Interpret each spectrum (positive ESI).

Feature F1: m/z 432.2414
S (>30%): 69.070 [C5H9+]; 81.070 [C6H9+]; 93.070 [C7H9+]; 95.086 [C7H11+]; 107.086 [C8H11+]; 109.101 [C8H13+]; 119.086 [C9H11+]; 121.101 [C9H13+]; 133.101 [C10H13+]; 135.117 [C10H15+]; 145.101 [C11H13+]; 147.117 [C11H15+]; 159.117 [C12H15+]; 221.153 [C14H21O2+]; 240.106 [C12H18NO2S+]; 253.195 [C19H25+]; 271.205 [C19H27O+]; 293.211 [C18H29O3+]; 304.121 [C13H22NO5S+]; 395.297; 414.231 [C21H36NO5S+ loss of H2O]; 432.241 [C21H38NO6S+ (precursor)].
What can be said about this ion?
Best ion formula, uncertain: C21H38NO6S+. Eluted at 3.5 min.

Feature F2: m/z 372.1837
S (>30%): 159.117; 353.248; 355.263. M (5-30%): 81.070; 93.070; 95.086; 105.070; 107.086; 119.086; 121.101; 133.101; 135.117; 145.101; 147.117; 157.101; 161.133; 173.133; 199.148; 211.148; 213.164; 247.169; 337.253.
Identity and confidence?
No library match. No confident formula. Small ions: 173.133 C13H17+, 161.133 C12H17+, 159.117 C12H15+, 157.101 C12H13+, 147.117 C11H15+, 145.101 C11H13+, 135.117 C10H15+, 133.101 C10H13+, 121.101 C9H13+, 119.086 C9H11+, 107.086 C8H11+, 105.070 C8H9+, 95.086 C7H11+, 93.070 C7H9+, 81.070 C6H9+. Eluted at 3.6 min.

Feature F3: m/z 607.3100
S (>30%): 180.102 [C10H14NO2+]; 303.170 [C17H23N2O3+]. M (5-30%): 86.097 [C5H12N+]; 89.060; 124.076 [C7H10NO+]; 132.081 [C9H10N+]; 133.086; 181.106; 257.165 [C16H21N2O+]; 301.153 [C17H21N2O3+]; 304.174; 420.227 [C25H30N3O3+]; 464.218 [C26H30N3O5+]. W (<5%): 70.066; 134.097; 251.155; 258.168; 297.123 [C17H17N2O3+]; 302.158; 315.133; 410.134; 465.220.
Identity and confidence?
Ion C33H43N4O7+, likely [M+H]+ of C33H42N4O7; structure open. Likely class: Tetrapyrroles and derivatives. Eluted at 3.3 min.

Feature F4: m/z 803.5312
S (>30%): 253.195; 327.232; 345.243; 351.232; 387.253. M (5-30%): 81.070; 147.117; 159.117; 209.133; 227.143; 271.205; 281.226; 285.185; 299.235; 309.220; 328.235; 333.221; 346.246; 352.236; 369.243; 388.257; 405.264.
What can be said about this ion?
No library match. No confident formula. Small ions: 159.117 C12H15+, 147.117 C11H15+, 81.070 C6H9+. Eluted at 3.5 min.

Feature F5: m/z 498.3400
S (>30%): 108.048; 409.274 [C27H37O3+ loss of H11NO4]; 427.284 [C27H39O4+ loss of H9NO3]; 445.295 [C27H41O5+ loss of 2 H2O + NH3]. M (5-30%): 75.027; 81.070 [C6H9+]; 95.086 [C7H11+]; 107.086 [C8H11+]; 109.101 [C8H13+]; 113.096 [C7H13O+]; 119.086 [C9H11+]; 130.065; 133.101 [C10H13+]; 145.101 [C11H13+]; 157.101 [C12H13+]; 159.117 [C12H15+]; 166.087 [C9H12NO2+]; 173.132 [C13H17+]; 381.280 [C26H37O2+]; 398.307 [C26H40NO2+]; 428.286; 434.326 [C26H44NO4+ loss of CH2O2 + H2O].
What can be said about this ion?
Best ion formula, uncertain: C27H48NO7+. A better scan would help confirm this. Eluted at 3.3 min.

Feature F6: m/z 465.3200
S (>30%): 308.112; 403.248 [C24H35O5+ loss of C3H10O]. M (5-30%): 81.070 [C6H9+]; 93.070 [C7H9+]; 95.086 [C7H11+]; 99.081 [C6H11O+]; 107.086 [C8H11+]; 109.101 [C8H13+]; 121.101 [C9H13+]; 133.101 [C10H13+]; 159.117 [C12H15+]; 180.102; 216.102; 244.098; 262.108; 266.102; 290.102; 309.115; 367.228 [C24H31O3+ loss of C3H14O3]; 385.237 [C24H33O4+ loss of C3H12O2]; 411.291 [C27H39O3+ loss of 3 H2O]; 429.302 [C27H41O4+ loss of 2 H2O].
Which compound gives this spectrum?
Composition C27H45O6+; not identified further. Likely class: Steroids and steroid derivatives. A better scan would help confirm this. Eluted at 3.4 min.

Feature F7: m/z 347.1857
S (>30%): 201.091 [C13H13O2+]; 254.198; 283.169 [C19H23O2+ loss of CH2O2 + H2O]; 328.235; 329.175 [C20H25O4+ loss of H2O]. M (5-30%): 81.070 [C6H9+]; 107.086 [C8H11+]; 131.086 [C10H11+]; 143.086 [C11H11+]; 147.117 [C11H15+]; 159.081 [C11H11O+]; 159.117 [C12H15+]; 160.120; 161.060 [C10H9O2+]; 189.091 [C12H13O2+]; 202.094; 213.091 [C14H13O2+]; 227.107 [C15H15O2+]; 237.164 [C18H21+]; 284.172; 330.178; 347.186 [C20H27O5+ (precursor)].
Identity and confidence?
Ion C20H27O5+, likely [M+H]+ of C20H26O5; structure open. Eluted at 3.4 min.
Candidates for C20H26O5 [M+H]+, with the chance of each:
10% CC(O)(CO)c1ccc2c(c1)C(=O)CC1C(C)(C(=O)O)CCCC21C
6% CC1=C2C=C3CCC4C(C)(C(=O)O)CCCC4(C)C3(O)CC2OC1=O (in silico)
84% other

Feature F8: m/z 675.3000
S (>30%): 180.102 [C10H14NO2+]; 383.127. M (5-30%): 181.105; 384.130; 470.265. W (<5%): 122.060; 126.091; 132.081; 179.094; 204.033; 301.154; 305.186; 345.181.
Best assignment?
Best ion formula, uncertain: C34H44N4NaO9+. Another ion of the same compound would help confirm this. Eluted at 3.4 min.

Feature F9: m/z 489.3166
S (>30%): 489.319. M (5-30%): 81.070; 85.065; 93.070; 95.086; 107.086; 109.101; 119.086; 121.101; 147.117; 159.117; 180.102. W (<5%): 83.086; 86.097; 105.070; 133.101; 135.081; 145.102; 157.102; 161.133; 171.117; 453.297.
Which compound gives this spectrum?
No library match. Candidate ion formulas, none certain: C24H45N2O8+ (score 0.16, explains 100%). Neutral losses: 2 H2O to 453.297. Small ions: 171.117 C13H15+, 161.133 C12H17+, 159.117 C12H15+, 157.102 C12H13+, 147.117 C11H15+, 145.102 C11H13+, 133.101 C10H13+, 121.101 C9H13+, 119.086 C9H11+, 109.101 C8H13+, 107.086 C8H11+, 105.070 C8H9+, 95.086 C7H11+, 93.070 C7H9+, 86.097 C5H12N+, 83.086 C6H11+, 81.070 C6H9+. Often a marker: 86.097 (leucine or isoleucine immonium); isomers are possible. Eluted at 3.4 min.

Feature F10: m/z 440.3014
S (>30%): 209.133 [C16H17+]; 333.221; 351.232 [C24H31O2+ loss of H11NO4]; 369.243 [C24H33O3+ loss of H9NO3]; 387.253 [C24H35O4+ loss of 2 H2O + NH3]; 405.264 [C24H37O5+ loss of H2O + NH3]. M (5-30%): 81.070 [C6H9+]; 95.086 [C7H11+]; 107.086 [C8H11+]; 119.086 [C9H11+]; 157.101 [C12H13+]; 223.148 [C17H19+]; 227.143 [C16H19O+]; 245.154; 285.185; 311.198 [C21H27O2+]; 315.210; 334.225; 352.235; 370.246; 388.257; 406.267.
Annotation?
Ion C24H42NO6+, likely [M+NH4]+ of C24H38O6; structure open. Likely class: Steroids and steroid derivatives. Eluted at 3.5 min.
Candidates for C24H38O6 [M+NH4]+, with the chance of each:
15% CC(CCC(=O)O)C1CCC2C3C(=O)C(O)C4CC(O)CCC4(C)C3CC(O)C12C
11% CC(CCC(=O)O)C1CCC2C3C(O)CC4CC(O)CCC4(C)C3C(=O)C(O)C12C
5% CC(CCC(=O)O)C1CCC2C3C(O)CC4CC(=O)C(O)CC4(C)C3CC(O)C12C
69% other

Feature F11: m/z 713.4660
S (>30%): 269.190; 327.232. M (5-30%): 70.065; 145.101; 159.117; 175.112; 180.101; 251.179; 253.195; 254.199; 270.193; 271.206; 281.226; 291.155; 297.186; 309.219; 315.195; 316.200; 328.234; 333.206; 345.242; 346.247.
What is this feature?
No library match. No confident formula. Small ions: 159.117 C12H15+, 145.101 C11H13+, 70.065 C4H8N+. Eluted at 3.4 min.

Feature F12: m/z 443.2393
S (>30%): 443.240 [C24H36NaO6+ (precursor)]. M (5-30%): 168.102; 293.185; 353.248; 371.259; 389.270; 403.246; 425.229 [C24H34NaO5+ loss of H2O]; 426.231. W (<5%): 81.070 [C6H9+]; 95.086 [C7H11+]; 107.049 [C7H7O+]; 107.086 [C8H11+]; 109.101 [C8H13+]; 121.101 [C9H13+]; 133.101 [C10H13+]; 145.101 [C11H13+]; 159.117 [C12H15+]; 180.102; 211.148 [C16H19+]; 335.237 [C22H32NaO+]; 390.272.
Best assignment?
Best ion formula, uncertain: C24H36NaO6+. A better scan would help confirm this. Eluted at 3.4 min.

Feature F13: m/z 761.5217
S (>30%): 253.195 [C19H25+]; 327.232 [C22H31O2+]; 345.243 [C22H33O3+]. M (5-30%): 147.117 [C11H15+]; 159.117 [C12H15+]; 161.133 [C12H17+]; 173.133 [C13H17+]; 254.199; 271.205 [C19H27O+]; 281.226 [C21H29+]; 299.236 [C21H31O+]; 309.221 [C22H29O+]; 328.235; 346.246. W (<5%): 81.070 [C6H9+]; 107.085; 135.117; 145.101 [C11H13+]; 185.132; 251.180; 299.200 [C20H27O2+]; 315.231 [C21H31O2+].
Annotation?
Best ion formula, uncertain: C44H73O10+. Eluted at 3.5 min.
Candidates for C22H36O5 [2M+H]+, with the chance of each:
30% Bisnorcholic acid, CC(C(=O)O)C1CCC2C3C(O)CC4CC(O)CCC4(C)C3CC(O)C12C
13% Dinoravicholic acid, CC(C(=O)O)C1C(O)CC2C3C(O)CC4CC(O)CCC4(C)C3CCC21C
4% Dinorhyocholic acid, CC(C(=O)O)C1CCC2C3C(O)C(O)C4CC(O)CCC4(C)C3CCC12C
53% other

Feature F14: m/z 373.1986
S (>30%): 277.143; 355.263; 373.199 [C20H30NaO5+ (precursor)]. M (5-30%): 81.070 [C6H9+]; 95.086 [C7H11+]; 105.070 [C8H9+]; 107.086 [C8H11+]; 119.086 [C9H11+]; 121.101 [C9H13+]; 133.101 [C10H13+]; 145.101 [C11H13+]; 147.117 [C11H15+]; 159.117 [C12H15+]; 161.133 [C12H17+]; 213.164 [C16H21+]; 231.138 [C15H19O2+]; 259.133; 356.267. W (<5%): 93.070 [C7H9+]; 135.117 [C10H15+]; 199.148 [C15H19+]; 337.252.
Which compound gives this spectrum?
Ion C20H30NaO5+, likely [M+Na]+ of C20H30O5; structure open. Eluted at 3.4 min.

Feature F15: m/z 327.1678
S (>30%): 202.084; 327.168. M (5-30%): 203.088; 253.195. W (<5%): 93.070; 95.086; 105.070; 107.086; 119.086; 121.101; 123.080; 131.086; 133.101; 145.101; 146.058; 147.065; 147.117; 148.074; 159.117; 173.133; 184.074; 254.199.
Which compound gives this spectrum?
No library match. No confident formula. Small ions: 159.117 C12H15+, 95.086 C7H11+. Eluted at 3.4 min.

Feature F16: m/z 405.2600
S (>30%): 95.086 [C7H11+]; 351.232 [C24H31O2+ loss of 3 H2O]; 369.243 [C24H33O3+ loss of 2 H2O]; 387.253 [C24H35O4+ loss of H2O]; 388.257; 405.264 [C24H37O5+ (precursor)]. M (5-30%): 81.070 [C6H9+]; 93.070 [C7H9+]; 107.085 [C8H11+]; 121.101 [C9H13+]; 133.101 [C10H13+]; 145.102 [C11H13+]; 147.117 [C11H15+]; 157.101 [C12H13+]; 159.117 [C12H15+]; 180.102; 253.195 [C19H25+]; 333.222 [C24H29O+ loss of H8O4]; 352.235; 368.230; 370.246; 386.241.
Identity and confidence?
Ion C24H37O5+, likely [M+H]+ of C24H36O5; structure open. Likely class: Steroids and steroid derivatives. Eluted at 3.5 min.

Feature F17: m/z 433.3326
S (>30%): 69.070 [C5H9+]; 81.070 [C6H9+]; 95.086 [C7H11+]; 107.086 [C8H11+]; 109.101 [C8H13+]; 166.086; 266.102; 294.097; 379.301 [C27H39O+ loss of 3 H2O]; 397.312 [C27H41O2+ loss of 2 H2O]. M (5-30%): 93.070 [C7H9+]; 119.086 [C9H11+]; 121.101 [C9H13+]; 133.101 [C10H13+]; 145.101 [C11H13+]; 159.117 [C12H15+]; 202.085; 206.082; 220.097; 248.092; 253.195; 415.321 [C27H43O3+ loss of H2O].
What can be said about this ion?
Composition C27H45O4+; not identified further. Eluted at 3.4 min.
Candidates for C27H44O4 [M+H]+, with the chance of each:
11% Calcitetrol, C=C1C(=CC=C2CCCC3(C)C2CCC3C(C)CCC(O)C(C)(C)O)CC(O)CC1O
5% CC1=C(CCC(C)CO)OC2CC3C4CCC5CC(O)C(O)CC5(C)C4CCC3(C)C12
84% other

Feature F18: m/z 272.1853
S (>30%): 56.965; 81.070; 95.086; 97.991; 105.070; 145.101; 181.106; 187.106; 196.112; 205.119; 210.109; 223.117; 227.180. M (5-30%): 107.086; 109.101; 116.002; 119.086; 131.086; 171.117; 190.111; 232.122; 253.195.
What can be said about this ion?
Best ion formula, uncertain: C14H26NO4+. Some main peaks are unassigned, so the spectrum may be mixed. Eluted at 3.4 min.

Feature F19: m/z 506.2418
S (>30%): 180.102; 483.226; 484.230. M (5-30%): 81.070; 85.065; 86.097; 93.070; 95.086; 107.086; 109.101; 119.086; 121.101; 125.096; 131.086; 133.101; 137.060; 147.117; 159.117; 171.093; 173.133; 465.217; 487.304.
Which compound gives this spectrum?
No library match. No confident formula. Small ions: 173.133 C13H17+, 159.117 C12H15+, 147.117 C11H15+, 133.101 C10H13+, 131.086 C10H11+, 121.101 C9H13+, 119.086 C9H11+, 109.101 C8H13+, 107.086 C8H11+, 95.086 C7H11+, 93.070 C7H9+, 86.097 C5H12N+, 81.070 C6H9+. Eluted at 3.5 min.

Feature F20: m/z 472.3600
S (>30%): 81.070 [C6H9+]; 93.070 [C7H9+]; 95.086 [C7H11+]; 107.085 [C8H11+]; 109.101 [C8H13+]; 119.086 [C9H11+]; 121.101 [C9H13+]; 129.091 [C7H13O2+]; 133.101 [C10H13+]; 157.101 [C12H13+]; 159.117 [C12H15+]; 180.102 [C10H14NO2+]; 365.285; 383.295 [C26H39O2+ loss of H11NO4]; 384.300; 401.307 [C26H41O3+ loss of H9NO3]; 455.242. M (5-30%): 85.065 [C5H9O+]; 145.101 [C11H13+]; 147.117 [C11H15+]; 161.132 [C12H17+]; 168.102 [C9H14NO2+].
What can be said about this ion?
Best ion formula, uncertain: C26H50NO6+. Eluted at 3.3 min.

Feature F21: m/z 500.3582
S (>30%): 411.290 [C27H39O3+ loss of H11NO4]; 429.300 [C27H41O4+ loss of H9NO3]; 430.303. M (5-30%): 95.086 [C7H11+]; 107.086 [C8H11+]; 109.101 [C8H13+]; 113.096 [C7H13O+]; 121.101 [C9H13+]; 145.101 [C11H13+]; 159.117 [C12H15+]; 253.195 [C19H25+]; 271.205 [C19H27O+]; 365.284 [C26H37O+]; 412.293; 447.310 [C27H43O5+ loss of 2 H2O + NH3]. W (<5%): 81.070 [C6H9+]; 133.101 [C10H13+]; 157.101 [C12H13+]; 171.117 [C13H15+]; 211.148 [C16H19+]; 383.295 [C26H39O2+]; 448.313.
Best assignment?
Tentatively CC(CCC(=O)C(O)C(O)CO)C1CCC2C3C(O)CC4CC(O)CCC4(C)C3CC(O)C12C or a related isomer (C27H46O7, [M+NH4]+). Likely class: Steroids and steroid derivatives. Eluted at 3.5 min.

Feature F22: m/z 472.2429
S (>30%): 287.139 [C16H19N2O3+]; 347.160 [C18H23N2O5+]; 472.244 [C25H34N3O6+ (precursor)]. M (5-30%): 55.055 [C4H7+]; 81.070 [C6H9+]; 83.086 [C6H11+]; 95.086 [C7H11+]; 107.086 [C8H11+]; 109.101 [C8H13+]; 121.101 [C9H13+]; 123.117 [C9H15+]; 126.091 [C7H12NO+]; 133.101 [C10H13+]; 147.117 [C11H15+]; 180.102 [C10H14NO2+]; 269.128 [C16H17N2O2+]; 288.142; 329.150 [C18H21N2O4+]; 330.129; 346.151 [C18H22N2O5+•]; 348.164; 412.223 [C23H30N3O4+ loss of C2H4O2].
Which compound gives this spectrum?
Best ion formula, uncertain: C25H34N3O6+. Eluted at 3.5 min.

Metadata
Sample origin: Rattus norvegicus
Mass spectrometer: Q Exactive
Sample: material: feces
Project: ONR RatStudy
